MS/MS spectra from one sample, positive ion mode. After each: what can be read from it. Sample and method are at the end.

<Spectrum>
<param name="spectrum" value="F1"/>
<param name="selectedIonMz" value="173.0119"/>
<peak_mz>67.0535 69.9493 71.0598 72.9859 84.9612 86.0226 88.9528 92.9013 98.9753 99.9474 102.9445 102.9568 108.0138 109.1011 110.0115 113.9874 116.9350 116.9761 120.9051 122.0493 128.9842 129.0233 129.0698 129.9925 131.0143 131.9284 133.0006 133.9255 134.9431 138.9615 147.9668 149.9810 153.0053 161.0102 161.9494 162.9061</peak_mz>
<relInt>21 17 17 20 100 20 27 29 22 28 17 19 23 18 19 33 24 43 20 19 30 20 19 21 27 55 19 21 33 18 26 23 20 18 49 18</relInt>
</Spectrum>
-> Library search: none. Formula: undetermined. Mass differences fit HF to 153.0053. Elutes at 4.3 min.

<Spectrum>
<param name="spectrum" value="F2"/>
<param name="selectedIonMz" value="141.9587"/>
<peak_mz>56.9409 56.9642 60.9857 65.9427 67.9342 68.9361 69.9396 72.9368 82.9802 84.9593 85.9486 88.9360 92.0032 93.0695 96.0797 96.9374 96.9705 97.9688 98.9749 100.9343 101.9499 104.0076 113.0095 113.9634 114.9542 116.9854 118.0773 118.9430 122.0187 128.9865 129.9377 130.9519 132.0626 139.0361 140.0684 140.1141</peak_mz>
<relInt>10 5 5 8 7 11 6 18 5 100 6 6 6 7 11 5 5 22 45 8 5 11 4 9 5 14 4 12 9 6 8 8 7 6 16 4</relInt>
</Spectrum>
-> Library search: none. Formula: undetermined. Mass differences fit CO2 to 97.9688. Elutes at 2.1 min.

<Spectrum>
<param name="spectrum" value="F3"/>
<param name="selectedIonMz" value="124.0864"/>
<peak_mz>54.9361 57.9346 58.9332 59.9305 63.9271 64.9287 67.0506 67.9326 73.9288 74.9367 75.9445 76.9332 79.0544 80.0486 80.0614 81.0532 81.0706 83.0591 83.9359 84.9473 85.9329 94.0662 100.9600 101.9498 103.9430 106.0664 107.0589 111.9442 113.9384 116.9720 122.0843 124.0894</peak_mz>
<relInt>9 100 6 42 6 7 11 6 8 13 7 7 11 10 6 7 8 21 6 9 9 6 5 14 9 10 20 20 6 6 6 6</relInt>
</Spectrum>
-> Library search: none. Formula: undetermined. Mass differences fit NH3 to 107.0589. Elutes at 9.8 min.

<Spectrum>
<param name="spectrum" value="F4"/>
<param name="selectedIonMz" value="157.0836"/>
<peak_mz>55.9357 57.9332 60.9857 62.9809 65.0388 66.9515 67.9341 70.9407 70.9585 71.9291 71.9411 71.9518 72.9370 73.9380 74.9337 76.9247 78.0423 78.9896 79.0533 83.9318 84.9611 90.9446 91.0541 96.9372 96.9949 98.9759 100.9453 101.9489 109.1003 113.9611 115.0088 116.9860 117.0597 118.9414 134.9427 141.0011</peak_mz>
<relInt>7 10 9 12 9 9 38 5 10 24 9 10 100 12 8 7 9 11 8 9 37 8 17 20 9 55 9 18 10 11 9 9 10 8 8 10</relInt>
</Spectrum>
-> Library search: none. Formula: undetermined. Elutes at 3.8 min.

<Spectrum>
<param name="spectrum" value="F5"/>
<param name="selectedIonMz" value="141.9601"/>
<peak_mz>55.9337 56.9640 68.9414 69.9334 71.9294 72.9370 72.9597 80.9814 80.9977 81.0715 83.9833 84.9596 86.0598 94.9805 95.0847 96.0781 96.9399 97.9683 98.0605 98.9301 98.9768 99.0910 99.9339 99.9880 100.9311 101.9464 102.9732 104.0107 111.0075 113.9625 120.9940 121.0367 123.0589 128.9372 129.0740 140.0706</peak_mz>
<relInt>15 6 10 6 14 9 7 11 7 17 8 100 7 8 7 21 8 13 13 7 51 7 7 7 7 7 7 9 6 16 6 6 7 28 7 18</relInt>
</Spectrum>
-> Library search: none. Formula: undetermined. Elutes at 2.9 min.

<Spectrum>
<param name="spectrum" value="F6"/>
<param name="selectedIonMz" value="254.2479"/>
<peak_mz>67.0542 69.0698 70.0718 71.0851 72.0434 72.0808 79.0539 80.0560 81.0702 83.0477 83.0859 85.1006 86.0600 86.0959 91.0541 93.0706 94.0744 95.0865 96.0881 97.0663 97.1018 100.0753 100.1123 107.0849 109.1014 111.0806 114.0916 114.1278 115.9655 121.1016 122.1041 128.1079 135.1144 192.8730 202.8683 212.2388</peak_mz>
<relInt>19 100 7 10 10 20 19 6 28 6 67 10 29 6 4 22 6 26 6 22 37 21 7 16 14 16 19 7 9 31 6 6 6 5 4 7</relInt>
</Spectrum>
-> Fragment formulas: 121.1016 C9H13+, 97.1018 C7H13+, 83.0859 C6H11+, 69.0698 C5H9+. The ion is C16H32NO+. (p = 1.00). Elutes at 9.6 min.

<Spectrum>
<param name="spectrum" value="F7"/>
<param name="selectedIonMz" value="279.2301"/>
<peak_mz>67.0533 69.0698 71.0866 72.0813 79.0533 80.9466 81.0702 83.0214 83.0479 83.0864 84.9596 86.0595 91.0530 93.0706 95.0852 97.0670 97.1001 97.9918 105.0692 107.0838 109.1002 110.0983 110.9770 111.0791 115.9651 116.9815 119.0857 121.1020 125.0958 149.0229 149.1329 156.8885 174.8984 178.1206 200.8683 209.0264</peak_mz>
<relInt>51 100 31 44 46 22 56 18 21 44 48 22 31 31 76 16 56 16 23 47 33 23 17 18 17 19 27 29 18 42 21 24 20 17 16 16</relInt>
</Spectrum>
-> Tentative composition C18H31O2+. Elutes at 8.5 min.

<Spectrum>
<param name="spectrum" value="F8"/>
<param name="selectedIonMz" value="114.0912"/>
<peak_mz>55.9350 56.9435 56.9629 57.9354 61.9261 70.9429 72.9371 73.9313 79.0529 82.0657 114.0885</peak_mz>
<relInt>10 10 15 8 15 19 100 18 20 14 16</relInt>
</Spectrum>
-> Likely formula C6H11NO ([M+H]+, ion C6H12NO+). Much of the strong signal is not assigned to this ion. Elutes at 0.8 min.

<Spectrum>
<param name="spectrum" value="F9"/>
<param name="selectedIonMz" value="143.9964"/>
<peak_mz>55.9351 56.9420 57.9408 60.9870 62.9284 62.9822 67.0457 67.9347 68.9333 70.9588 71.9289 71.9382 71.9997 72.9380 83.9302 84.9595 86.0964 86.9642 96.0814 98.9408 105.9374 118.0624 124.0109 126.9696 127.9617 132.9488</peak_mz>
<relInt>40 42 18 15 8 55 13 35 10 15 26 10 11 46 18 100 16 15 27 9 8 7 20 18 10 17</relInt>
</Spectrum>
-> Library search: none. Formula: undetermined. Mass differences fit NH3 to 126.9696. Elutes at 0.5 min.

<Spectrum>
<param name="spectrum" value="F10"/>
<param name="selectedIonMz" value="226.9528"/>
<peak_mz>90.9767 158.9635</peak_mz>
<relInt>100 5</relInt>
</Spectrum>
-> Likely salt cluster ion: C3HO4F3Na3+. (p = 0.97). Elutes at 11.9 min.

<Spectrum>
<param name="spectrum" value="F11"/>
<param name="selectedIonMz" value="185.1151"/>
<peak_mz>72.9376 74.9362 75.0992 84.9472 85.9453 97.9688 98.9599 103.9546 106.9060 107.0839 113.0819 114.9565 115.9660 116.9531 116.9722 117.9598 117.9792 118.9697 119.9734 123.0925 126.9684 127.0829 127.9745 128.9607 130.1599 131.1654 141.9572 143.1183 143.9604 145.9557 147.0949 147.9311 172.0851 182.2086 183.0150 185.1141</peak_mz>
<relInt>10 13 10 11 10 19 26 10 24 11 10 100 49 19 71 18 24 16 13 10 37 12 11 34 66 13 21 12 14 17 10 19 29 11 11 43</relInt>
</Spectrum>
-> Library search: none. Formula: undetermined. Elutes at 12.4 min.

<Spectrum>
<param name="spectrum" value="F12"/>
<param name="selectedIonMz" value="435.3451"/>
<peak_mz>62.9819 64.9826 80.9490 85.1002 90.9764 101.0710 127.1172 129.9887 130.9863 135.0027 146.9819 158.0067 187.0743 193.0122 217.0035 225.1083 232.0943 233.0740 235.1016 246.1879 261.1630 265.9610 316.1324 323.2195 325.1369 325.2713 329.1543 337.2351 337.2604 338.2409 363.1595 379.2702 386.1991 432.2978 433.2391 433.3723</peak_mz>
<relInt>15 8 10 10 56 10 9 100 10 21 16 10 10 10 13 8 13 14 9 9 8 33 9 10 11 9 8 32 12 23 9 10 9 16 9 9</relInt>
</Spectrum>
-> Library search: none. Formula: undetermined. Elutes at 12.4 min.

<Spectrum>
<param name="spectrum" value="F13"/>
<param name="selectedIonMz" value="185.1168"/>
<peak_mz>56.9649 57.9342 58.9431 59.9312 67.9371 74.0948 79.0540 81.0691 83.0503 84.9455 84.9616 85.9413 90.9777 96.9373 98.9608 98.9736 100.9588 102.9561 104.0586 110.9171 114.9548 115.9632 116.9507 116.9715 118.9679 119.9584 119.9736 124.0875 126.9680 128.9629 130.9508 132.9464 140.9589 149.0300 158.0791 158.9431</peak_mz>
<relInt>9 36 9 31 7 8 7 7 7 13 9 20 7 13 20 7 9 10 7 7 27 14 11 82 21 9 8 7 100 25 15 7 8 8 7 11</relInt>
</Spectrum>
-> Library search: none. Formula: undetermined. Elutes at 9.7 min.

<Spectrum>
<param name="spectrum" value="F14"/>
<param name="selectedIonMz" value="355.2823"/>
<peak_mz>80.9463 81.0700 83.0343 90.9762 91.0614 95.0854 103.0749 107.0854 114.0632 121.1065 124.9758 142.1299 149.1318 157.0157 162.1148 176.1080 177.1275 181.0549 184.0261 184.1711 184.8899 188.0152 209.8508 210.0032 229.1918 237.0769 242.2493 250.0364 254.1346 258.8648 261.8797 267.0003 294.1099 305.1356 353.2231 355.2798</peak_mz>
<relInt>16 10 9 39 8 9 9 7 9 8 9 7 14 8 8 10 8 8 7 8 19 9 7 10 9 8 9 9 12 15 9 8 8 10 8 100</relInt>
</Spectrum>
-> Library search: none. Formula: undetermined. Elutes at 10.2 min.

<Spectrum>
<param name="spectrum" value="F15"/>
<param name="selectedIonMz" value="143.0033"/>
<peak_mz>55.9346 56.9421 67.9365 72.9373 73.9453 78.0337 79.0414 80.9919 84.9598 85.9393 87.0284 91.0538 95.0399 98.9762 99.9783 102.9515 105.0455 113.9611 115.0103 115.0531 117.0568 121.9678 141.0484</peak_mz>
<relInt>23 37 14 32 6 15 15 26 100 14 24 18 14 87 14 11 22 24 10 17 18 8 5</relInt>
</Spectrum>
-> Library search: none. Formula: undetermined. Elutes at 0.6 min.

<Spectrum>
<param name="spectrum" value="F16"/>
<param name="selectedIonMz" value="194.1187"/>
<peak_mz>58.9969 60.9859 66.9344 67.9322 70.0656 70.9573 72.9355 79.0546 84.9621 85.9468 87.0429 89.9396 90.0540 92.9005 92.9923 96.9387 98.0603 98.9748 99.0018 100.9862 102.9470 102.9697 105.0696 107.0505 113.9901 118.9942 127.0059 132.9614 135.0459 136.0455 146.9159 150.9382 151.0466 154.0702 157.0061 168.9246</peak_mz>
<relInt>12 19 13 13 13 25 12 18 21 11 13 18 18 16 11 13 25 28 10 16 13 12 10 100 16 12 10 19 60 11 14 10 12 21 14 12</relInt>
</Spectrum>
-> Assigned ions: 98.0603 C5H8NO+, 90.0540 C3H8NO2+, 79.0546 C6H7+, 70.0656 C4H8N+. Tentative composition C11H16NO2+. Much of the strong signal is not assigned to this ion. Elutes at 2.1 min.

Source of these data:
Run type: blank
Data set: 20200311 Pseudomonas psychrophila sp JB418 MS2
Repository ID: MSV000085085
